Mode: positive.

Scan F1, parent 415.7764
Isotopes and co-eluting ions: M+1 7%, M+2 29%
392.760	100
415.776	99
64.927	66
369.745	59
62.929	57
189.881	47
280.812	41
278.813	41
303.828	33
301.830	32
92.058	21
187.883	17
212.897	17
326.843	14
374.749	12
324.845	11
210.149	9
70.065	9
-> Likely inorganic or metal-containing ion. (p = 0.80). RT = 1028 s Collision energy 53.

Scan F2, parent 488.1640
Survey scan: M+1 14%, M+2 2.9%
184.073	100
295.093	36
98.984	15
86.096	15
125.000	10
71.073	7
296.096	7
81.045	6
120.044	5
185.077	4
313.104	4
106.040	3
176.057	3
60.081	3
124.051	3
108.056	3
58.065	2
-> Low-mass fragments fit 86.096 C5H12N+, 81.045 C4H5N2+. Ranked ion formulas (unconfirmed): C21H27N3NaO9+ (94% of fragment height). RT = 1028 s Collision energy 53.

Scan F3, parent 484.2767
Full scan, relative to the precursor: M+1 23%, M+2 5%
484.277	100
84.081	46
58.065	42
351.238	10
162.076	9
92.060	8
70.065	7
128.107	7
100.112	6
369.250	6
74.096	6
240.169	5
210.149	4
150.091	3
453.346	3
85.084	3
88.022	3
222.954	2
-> Low-mass fragments fit 162.076 C6H12NO4+, 128.107 C7H14NO+, 84.081 C5H10N+, 70.065 C4H8N+, 58.065 C3H8N+. Possible markers: 84.081 (lysine or pipecolate immonium), 70.065 (proline immonium). RT = 1028 s Collision energy 53.

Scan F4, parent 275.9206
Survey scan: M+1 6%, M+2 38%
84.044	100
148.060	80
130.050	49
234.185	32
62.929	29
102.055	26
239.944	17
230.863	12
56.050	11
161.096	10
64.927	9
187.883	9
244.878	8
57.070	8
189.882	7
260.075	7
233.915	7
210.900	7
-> Mass differences fit HCl to 239.944, C2H7N to 230.863. Low-mass fragments fit 57.070 C4H9+, 56.050 C3H6N+. RT = 1026 s Collision energy 53.

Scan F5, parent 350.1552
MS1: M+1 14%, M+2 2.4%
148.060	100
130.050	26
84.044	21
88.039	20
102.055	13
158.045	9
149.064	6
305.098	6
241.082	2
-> Fragments: 158.045 C6H8NO4+, 148.060 C5H10NO4+, 130.050 C5H8NO3+, 102.055 C4H8NO2+, 88.039 C3H6NO2+, 84.044 C4H6NO+. Likely formula C13H20N2O8 ([M+NH4]+, ion C13H24N3O8+). (p = 0.85). RT = 1024 s Collision energy 53.

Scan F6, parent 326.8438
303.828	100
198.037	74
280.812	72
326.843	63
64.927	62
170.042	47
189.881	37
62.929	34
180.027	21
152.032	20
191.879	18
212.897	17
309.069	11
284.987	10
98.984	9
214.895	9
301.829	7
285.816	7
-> Likely inorganic or metal-containing ion. (p = 0.80) The spectrum may be mixed. RT = 1027 s Collision energy 53.

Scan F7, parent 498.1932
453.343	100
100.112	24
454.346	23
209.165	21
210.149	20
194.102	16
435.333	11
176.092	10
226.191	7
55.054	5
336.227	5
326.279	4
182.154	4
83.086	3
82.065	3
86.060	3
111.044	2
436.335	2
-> Low-mass fragments fit 100.112 C6H14N+, 55.054 C4H7+. The spectrum may be mixed. RT = 1028 s Collision energy 53.

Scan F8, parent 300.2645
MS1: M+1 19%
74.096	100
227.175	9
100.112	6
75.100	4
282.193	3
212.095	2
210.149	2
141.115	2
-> Ranked ion formulas (unconfirmed): C16H34N3O2+ (59% of fragment height). If right, neutral C16H33N3O2, [M+H]+. If C16H34N3O2+: main product ions: 227.175 C12H23N2O2+, 74.096 C4H12N+. RT = 1026 s Collision energy 53.

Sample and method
Mass spectrometer: Thermo Q Exactive Orbitrap
Study design: Ovarian cancer cell lines OVCAR-5 and CaOV3 and their carboplatin-resistant derivatives were compared by untargeted metabolomics to find features of chemoresistance. Media-only controls, extraction blanks and pooled QCs were also run.
Method: MS/MS positive mode
Run type: pooled QC
Run details: material: Cultured cells; chromatography: HILIC; SeQuant ZIC-pHILIC (150 x 4.2 mm, 5 um)
Title: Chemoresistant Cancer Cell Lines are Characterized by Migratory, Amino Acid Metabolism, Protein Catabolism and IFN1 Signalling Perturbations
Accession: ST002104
